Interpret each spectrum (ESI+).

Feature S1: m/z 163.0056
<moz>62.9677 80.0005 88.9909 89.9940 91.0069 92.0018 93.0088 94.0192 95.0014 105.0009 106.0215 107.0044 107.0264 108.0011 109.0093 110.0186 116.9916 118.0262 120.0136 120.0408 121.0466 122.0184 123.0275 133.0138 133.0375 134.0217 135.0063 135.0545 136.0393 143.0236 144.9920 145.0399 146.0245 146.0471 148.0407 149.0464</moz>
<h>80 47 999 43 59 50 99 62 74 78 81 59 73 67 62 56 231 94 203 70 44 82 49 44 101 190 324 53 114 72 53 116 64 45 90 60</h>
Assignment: Likely metal adduct ion. Estimated probability 0.54. Retention 1.3 min.

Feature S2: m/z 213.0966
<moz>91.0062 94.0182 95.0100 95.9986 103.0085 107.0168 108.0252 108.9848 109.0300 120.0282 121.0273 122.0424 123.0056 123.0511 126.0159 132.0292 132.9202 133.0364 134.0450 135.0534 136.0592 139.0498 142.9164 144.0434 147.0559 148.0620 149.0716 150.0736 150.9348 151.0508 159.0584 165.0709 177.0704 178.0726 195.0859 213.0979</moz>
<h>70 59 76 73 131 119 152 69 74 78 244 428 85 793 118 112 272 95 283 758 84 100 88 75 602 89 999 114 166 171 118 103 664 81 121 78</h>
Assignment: Precursor loses H2O to 195.0859. Fragments with one fitting formula: 139.0498 C6H7N2O2+. Retention 1.0 min.

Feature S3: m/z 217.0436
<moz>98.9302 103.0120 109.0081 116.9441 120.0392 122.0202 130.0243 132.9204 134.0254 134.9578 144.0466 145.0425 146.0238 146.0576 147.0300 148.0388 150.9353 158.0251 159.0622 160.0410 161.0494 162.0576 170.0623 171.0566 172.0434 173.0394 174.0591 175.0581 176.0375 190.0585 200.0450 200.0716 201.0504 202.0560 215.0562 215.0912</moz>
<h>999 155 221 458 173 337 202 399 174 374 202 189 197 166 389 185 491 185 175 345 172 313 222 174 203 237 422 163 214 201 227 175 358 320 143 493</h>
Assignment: Likely inorganic or metal-containing ion. A better scan would help confirm this. Estimated probability 0.78. Retention 2.2 min.

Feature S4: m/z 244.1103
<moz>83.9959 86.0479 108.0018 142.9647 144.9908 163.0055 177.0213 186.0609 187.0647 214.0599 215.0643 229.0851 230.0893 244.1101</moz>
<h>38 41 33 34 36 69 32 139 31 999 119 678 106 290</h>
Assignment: Formula candidates: C13H14N3O2+ (46% of fragment height). Retention 2.0 min.

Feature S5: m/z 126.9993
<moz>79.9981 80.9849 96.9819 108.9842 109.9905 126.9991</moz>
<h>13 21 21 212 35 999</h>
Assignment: Likely inorganic or metal-containing ion. Estimated probability 0.80. Retention 0.8 min.

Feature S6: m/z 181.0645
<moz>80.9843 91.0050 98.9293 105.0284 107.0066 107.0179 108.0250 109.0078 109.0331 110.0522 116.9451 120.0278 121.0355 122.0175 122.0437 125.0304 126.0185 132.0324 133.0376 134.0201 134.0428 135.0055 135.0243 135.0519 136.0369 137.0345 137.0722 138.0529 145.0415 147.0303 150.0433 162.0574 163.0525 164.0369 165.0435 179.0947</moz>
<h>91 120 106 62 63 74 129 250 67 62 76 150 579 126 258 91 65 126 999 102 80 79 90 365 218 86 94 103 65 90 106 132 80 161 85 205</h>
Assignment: Precursor loses NH3 to 164.0369. Retention 1.5 min.

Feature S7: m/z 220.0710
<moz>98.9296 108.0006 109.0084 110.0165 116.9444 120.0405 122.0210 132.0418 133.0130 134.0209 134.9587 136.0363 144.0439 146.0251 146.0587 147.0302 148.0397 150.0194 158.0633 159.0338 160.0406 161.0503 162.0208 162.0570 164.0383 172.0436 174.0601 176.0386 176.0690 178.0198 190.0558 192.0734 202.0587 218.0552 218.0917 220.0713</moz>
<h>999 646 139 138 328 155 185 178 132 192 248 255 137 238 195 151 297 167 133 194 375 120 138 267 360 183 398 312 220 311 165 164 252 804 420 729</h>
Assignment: C10H10N3O3+; most likely C10H9N3O3 as [M+H]+. No structure assigned. Much of the strong signal is not assigned to this ion. Retention 1.1 min.

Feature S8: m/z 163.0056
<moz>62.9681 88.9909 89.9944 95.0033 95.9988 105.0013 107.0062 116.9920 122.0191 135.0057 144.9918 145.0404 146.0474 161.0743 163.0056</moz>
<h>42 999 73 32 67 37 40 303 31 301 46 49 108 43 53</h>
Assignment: Likely metal adduct ion. Estimated probability 0.52. Retention 1.9 min.

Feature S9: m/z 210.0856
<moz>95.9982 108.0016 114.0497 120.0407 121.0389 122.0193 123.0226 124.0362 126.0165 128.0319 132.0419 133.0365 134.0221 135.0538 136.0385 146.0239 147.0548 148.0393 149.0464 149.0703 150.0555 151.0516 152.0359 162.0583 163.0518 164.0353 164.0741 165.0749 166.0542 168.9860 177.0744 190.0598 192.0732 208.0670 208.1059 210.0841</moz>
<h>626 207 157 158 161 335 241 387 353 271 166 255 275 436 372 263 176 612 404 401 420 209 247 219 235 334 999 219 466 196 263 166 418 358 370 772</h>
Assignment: Precursor loses H2O to 192.0732, C2H5NO2 to 135.0538. Retention 1.0 min.

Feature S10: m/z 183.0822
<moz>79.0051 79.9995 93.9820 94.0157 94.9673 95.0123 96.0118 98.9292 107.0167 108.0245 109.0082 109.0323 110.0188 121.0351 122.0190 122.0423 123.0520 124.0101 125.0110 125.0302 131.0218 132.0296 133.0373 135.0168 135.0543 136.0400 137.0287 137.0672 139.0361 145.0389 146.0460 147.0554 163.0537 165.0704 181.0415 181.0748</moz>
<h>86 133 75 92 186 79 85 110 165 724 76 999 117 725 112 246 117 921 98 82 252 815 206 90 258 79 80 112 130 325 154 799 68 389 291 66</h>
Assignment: Precursor loses H2O to 165.0704. Retention 1.0 min.

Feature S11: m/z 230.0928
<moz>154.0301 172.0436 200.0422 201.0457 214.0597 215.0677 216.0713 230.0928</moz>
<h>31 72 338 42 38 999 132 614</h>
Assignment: Tentative composition C12H12N3O2+. Estimated probability 0.66. Retention 0.8 min.
Peak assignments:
- 230.0928 C12H12N3O2+ (precursor)
- 215.0677 C11H9N3O2+•

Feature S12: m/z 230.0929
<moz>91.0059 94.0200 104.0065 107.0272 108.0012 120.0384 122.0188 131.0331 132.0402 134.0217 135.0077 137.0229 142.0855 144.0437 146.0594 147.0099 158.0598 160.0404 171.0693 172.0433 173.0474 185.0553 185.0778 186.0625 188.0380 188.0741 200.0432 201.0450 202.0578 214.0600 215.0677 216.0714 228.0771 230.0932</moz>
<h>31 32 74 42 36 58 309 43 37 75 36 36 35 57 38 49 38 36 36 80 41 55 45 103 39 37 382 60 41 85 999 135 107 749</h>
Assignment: Tentative composition C12H12N3O2+. Retention 1.3 min.

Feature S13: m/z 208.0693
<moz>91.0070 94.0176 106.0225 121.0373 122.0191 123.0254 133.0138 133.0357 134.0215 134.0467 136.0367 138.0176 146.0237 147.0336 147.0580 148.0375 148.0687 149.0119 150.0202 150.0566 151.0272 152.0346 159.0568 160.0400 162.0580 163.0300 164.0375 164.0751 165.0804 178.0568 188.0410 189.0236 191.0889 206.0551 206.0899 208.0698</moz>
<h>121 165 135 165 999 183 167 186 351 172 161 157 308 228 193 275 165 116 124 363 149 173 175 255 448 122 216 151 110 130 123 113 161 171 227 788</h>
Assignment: Precursor loses CH2O to 178.0568, C2H5NO2 to 133.0357. Retention 2.4 min.

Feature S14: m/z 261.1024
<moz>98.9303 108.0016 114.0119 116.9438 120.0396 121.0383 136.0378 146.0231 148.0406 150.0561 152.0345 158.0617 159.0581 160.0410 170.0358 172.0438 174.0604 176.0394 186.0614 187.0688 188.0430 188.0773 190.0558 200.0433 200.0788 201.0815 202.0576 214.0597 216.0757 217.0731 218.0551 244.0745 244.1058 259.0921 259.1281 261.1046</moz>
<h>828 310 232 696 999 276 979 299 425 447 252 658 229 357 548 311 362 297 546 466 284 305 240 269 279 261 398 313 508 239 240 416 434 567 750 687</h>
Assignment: Precursor loses NH3 to 244.0745, C2H4O2 to 201.0815. Retention 2.6 min.

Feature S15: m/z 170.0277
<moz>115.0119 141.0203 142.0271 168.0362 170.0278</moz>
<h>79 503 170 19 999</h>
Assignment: Reads as calcium adduct ion (CaC9H8N+). Estimated probability 0.57. Retention 2.6 min.

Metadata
The study covers: Paenibacillus peoriae KCTC 3763, Pseudomonas fluorescens
Acquired on: impact HD
Study design: Bacterial strains (Paenibacillus peoriae, Pseudomonas fluorescens and an unknown Paenibacillus) were grown on ground coffee and sampled over a time course of 0 to 7 days. Coffee without inoculum serves as a matrix control.
Time: day 2
Extract: 50% methanol in water
Material: ground coffee culture extract
Study: Paenibacillus and Pseudomonas | coffee culture | MS POS
